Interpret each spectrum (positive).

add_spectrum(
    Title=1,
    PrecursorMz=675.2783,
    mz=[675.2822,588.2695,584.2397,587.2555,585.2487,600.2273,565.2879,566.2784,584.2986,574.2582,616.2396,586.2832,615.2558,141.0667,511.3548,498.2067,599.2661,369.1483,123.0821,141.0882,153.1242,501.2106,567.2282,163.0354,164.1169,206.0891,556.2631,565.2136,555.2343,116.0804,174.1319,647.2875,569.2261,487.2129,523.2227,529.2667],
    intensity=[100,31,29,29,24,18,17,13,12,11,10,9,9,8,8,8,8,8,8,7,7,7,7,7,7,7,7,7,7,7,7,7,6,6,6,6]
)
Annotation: Mass differences fit CO to 647.2875, C2H4O2 to 615.2558. Low-mass fragments fit 116.0804 C4H10N3O+. It comes off at 1616 s.

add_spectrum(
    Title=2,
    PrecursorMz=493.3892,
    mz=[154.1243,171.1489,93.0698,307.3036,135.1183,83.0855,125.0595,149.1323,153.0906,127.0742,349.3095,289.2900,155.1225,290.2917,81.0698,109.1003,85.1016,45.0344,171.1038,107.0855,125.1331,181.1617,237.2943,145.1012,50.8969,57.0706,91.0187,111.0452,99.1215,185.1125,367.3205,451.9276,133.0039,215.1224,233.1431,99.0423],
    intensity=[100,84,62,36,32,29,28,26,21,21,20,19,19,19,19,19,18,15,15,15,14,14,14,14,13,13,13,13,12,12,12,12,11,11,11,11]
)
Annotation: Low-mass fragments fit 149.1323 C11H17+, 93.0698 C7H9+, 83.0855 C6H11+. It comes off at 1619 s.

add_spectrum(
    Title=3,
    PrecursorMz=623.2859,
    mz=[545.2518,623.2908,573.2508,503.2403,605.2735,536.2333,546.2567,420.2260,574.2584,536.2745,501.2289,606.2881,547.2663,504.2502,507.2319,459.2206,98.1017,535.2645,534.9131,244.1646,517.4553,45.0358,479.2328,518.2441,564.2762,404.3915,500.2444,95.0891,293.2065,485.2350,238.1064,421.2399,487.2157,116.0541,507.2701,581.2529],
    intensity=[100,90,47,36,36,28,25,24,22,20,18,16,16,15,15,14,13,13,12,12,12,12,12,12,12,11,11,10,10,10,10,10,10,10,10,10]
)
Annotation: Tentative formulas, best first: C41H39N2O4+ (score 0.11, explains 89%). Mass differences fit H2O to 605.2735. It comes off at 1619 s.

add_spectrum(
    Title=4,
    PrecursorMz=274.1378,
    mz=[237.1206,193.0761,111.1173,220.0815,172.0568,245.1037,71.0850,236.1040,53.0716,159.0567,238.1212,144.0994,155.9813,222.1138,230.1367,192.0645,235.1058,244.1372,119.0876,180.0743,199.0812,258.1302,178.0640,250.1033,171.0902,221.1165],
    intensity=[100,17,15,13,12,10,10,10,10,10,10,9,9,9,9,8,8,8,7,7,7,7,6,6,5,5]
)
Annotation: Low-mass fragments fit 71.0850 C5H11+. It comes off at 1624 s.

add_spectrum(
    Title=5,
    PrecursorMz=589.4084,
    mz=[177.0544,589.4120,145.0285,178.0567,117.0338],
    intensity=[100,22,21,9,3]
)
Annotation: Tentative composition C35H57O7+. It comes off at 1619 s.

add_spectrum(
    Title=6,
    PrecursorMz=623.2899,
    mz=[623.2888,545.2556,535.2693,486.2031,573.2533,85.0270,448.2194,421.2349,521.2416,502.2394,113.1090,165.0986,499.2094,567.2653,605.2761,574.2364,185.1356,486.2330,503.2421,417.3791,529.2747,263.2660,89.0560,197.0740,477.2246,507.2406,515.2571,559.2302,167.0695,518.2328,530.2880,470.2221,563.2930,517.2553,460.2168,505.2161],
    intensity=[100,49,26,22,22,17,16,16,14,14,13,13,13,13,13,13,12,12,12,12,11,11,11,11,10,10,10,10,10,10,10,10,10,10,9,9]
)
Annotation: Tentative formulas, best first: C41H39N2O4+ (score 0.33, explains 87%). It comes off at 1619 s.

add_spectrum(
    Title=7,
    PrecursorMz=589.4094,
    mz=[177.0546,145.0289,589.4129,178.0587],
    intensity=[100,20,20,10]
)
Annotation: Main product ions: 177.0546 C10H9O3+, 145.0289 C9H5O2+. Tentative composition C35H57O7+. It comes off at 1618 s.

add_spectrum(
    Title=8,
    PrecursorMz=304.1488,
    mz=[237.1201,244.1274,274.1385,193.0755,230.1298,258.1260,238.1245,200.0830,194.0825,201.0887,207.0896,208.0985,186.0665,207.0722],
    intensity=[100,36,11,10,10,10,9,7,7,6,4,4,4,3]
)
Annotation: Tentative formulas, best first: C12H22N3O6+ (score 0.08, explains 59%). Mass differences fit CH2O to 274.1385, C2H4O2 to 244.1274. It comes off at 1626 s.

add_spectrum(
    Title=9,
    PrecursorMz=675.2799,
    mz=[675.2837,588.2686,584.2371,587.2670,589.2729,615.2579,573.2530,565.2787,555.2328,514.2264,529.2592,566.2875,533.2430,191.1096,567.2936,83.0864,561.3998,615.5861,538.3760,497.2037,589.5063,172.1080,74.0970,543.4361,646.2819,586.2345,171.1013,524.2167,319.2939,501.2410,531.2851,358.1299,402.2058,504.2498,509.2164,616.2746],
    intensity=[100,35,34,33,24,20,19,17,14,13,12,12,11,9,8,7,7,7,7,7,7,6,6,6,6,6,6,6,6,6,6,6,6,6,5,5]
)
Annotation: Mass differences fit C2H4O2 to 615.2579. Low-mass fragments fit 83.0864 C6H11+, 74.0970 C4H12N+. It comes off at 1617 s.

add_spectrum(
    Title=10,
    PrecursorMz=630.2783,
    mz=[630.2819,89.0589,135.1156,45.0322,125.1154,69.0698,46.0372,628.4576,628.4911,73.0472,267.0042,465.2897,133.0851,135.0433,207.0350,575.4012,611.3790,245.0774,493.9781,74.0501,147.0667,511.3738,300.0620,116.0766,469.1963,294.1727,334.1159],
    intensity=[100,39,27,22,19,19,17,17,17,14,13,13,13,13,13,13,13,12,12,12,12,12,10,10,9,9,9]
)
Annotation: Low-mass fragments fit 89.0589 C4H9O2+, 69.0698 C5H9+, 45.0322 C2H5O+. Commonly read as 89.0589 (polyethylene glycol unit), though other structures fit. It comes off at 1621 s.

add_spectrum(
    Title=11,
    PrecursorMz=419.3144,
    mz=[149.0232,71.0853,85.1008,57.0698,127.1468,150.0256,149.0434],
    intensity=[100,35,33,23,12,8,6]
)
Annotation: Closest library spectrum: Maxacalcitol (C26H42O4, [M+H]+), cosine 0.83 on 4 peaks; too weak to name it. Low-mass fragments fit 85.1008 C6H13+, 71.0853 C5H11+, 57.0698 C4H9+. It comes off at 1622 s.

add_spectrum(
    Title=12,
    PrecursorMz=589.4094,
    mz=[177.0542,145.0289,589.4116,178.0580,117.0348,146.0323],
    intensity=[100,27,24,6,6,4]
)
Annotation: Peaks explained: 177.0542 C10H9O3+, 145.0289 C9H5O2+. Tentative composition C35H57O7+. It comes off at 1616 s.

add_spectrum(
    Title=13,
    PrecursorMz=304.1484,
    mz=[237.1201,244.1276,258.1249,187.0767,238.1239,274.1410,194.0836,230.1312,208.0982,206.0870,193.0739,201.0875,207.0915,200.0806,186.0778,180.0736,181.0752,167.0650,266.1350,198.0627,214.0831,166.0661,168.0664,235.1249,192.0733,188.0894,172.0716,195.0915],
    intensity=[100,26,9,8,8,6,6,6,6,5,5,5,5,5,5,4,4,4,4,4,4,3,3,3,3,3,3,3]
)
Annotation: Tentative formulas, best first: C12H22N3O6+ (score 0.08, explains 60%). Mass differences fit C2H4O2 to 244.1276. It comes off at 1624 s.

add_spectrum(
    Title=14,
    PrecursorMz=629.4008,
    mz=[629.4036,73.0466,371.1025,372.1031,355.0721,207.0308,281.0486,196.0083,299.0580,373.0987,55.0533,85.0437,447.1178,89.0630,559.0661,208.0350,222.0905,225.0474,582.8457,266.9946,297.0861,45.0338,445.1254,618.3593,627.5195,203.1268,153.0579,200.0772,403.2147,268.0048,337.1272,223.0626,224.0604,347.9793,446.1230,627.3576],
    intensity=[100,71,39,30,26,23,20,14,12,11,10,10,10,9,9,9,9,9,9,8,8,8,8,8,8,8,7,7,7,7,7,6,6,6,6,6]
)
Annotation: Low-mass fragments fit 55.0533 C4H7+, 45.0338 C2H5O+. It comes off at 1618 s.

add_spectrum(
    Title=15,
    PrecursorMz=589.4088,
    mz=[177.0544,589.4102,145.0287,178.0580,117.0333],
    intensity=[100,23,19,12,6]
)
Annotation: Fragment formulas: 177.0544 C10H9O3+, 145.0287 C9H5O2+, 117.0333 C8H5O+. Tentative composition C35H57O7+. It comes off at 1619 s.

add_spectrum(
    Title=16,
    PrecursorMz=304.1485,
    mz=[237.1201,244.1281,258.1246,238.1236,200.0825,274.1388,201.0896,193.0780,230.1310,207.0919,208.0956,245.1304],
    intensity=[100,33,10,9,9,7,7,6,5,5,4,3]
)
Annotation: Tentative formulas, best first: C12H22N3O6+ (score 0.14, explains 61%). Mass differences fit C2H4O2 to 244.1281. It comes off at 1627 s.

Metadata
Organism: Nepenthes x ventrata
Instrument: Bruker Daltonics maXis series
Preparation in this study: Tissue powder extracted with MeOH:ammonium acetate buffer (polar) or MTBE:MeOH:water (lipid); UPLC-ESI-qTOF (Bruker maXis), positive mode, data-dependent MS/MS; polar extracts injected concentrated and 1:10 diluted.
Time: 72 h
Treatment: untreated (no prey)
Extract: polar (methanol buffer)
Method: concentrated injection, positive mode
Material: leaf blade
Title: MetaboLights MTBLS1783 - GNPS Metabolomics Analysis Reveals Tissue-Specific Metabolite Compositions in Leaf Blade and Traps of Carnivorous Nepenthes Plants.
Keywords: GNPS Metabolomics MetaboLights
Accession: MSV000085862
